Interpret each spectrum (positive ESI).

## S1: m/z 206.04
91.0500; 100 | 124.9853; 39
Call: Likely inorganic or metal-containing ion. This scan alone may not settle the call. tR 736 s.

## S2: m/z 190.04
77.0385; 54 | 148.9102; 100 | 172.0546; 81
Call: Likely inorganic or metal-containing ion. This scan alone may not settle the call. tR 757 s.

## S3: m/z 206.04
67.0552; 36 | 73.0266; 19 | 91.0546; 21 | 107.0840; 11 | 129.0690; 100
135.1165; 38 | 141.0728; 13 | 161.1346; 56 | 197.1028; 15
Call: Likely inorganic or metal-containing ion. This scan alone may not settle the call. tR 739 s.

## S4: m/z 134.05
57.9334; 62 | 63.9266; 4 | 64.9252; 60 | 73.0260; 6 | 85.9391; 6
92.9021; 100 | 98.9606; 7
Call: Likely inorganic or metal-containing ion. tR 752 s.

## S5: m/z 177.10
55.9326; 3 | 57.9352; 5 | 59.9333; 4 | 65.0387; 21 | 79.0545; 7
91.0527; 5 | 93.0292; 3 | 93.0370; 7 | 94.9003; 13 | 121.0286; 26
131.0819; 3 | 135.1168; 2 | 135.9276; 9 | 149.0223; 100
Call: Likely inorganic or metal-containing ion. This scan alone may not settle the call. tR 734 s.

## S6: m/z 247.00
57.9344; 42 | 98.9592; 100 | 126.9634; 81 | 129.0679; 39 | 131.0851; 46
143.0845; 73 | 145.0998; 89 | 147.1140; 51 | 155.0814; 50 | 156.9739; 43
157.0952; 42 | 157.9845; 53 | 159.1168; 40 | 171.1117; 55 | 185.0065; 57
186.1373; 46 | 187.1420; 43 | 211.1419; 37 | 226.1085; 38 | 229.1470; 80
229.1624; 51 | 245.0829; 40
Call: No annotation. tR 740 s.

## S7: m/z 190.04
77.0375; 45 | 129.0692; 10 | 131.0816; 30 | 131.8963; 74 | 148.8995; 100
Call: Likely inorganic or metal-containing ion. This scan alone may not settle the call. tR 733 s.

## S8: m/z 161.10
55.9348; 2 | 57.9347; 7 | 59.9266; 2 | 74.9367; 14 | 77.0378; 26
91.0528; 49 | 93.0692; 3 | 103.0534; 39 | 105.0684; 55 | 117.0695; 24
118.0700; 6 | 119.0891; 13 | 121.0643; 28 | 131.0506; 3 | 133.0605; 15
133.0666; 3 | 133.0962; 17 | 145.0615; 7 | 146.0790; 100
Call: Likely inorganic or metal-containing ion. This scan alone may not settle the call. tR 752 s.

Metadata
Organism: Mus musculus
Acquired on: ABI Sciex 5600 TripleTOF
Preparation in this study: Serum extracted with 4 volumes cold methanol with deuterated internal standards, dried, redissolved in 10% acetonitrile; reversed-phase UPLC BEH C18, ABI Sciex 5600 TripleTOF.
Material: serum
Treatment: none (chow diet)
Genotype: wild type
Sample: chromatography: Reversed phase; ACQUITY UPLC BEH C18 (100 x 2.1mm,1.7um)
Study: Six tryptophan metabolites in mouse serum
